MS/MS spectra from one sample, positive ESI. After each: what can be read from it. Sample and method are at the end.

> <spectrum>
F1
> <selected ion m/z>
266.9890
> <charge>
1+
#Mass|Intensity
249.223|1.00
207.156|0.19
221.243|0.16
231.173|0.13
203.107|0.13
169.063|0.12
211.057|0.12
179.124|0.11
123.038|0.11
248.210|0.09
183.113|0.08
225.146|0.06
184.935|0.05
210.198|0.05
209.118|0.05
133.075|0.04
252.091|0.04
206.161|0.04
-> Reads as inorganic or metal-containing ion. A better scan would help confirm this. Confidence 0.78. Eluted at 5150 s.

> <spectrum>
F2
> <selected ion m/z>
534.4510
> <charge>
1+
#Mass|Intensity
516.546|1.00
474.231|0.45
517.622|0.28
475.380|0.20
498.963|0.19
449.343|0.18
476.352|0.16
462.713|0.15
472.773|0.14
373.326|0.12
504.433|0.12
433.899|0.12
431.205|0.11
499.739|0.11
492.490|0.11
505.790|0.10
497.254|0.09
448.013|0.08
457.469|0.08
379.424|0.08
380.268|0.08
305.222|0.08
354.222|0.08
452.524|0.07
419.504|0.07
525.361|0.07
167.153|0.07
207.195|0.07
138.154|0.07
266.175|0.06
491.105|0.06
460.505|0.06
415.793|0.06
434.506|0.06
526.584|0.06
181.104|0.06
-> Losses from the precursor: C3H9N to 475.380. Small ions: 167.153 C10H19N2+. Eluted at 5155 s.

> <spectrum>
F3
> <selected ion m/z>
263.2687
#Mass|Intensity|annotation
132.138|1.00|C7H18NO+
222.977|0.32|
205.006|0.10|
220.975|0.08|
-> Ion formula probably C14H35N2O2+. Confidence 0.81. Eluted at 5160 s.

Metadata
Species: Papio anubis
MS platform: LTQ Orbitrap Velos (Thermo Scientific)
Material: fetal cardiac tissue
Project: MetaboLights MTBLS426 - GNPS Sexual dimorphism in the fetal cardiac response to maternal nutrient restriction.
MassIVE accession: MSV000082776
